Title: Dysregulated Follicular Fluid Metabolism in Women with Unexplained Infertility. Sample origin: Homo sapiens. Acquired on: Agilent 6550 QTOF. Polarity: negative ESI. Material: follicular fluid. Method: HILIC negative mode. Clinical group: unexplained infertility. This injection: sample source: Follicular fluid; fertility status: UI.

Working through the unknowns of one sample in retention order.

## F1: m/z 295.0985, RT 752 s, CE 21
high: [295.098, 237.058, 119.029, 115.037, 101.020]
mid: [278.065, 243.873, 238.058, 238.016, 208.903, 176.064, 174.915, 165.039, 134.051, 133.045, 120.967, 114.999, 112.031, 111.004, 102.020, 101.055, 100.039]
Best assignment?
Mass differences fit C6H10O5 to 133.045, C6H12O6 to 115.037. No confident formula. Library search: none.

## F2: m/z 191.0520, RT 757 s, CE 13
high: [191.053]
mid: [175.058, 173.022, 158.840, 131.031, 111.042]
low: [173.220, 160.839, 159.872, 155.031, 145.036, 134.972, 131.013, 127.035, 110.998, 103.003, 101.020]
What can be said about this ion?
Mass differences fit C2H4O2 to 131.031. No confident formula. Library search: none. The spectrum may be mixed.

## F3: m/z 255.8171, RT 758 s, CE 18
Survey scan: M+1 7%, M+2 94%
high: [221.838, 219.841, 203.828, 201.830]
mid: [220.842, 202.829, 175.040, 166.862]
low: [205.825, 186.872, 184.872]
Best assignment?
Reads as inorganic or metal-containing ion.
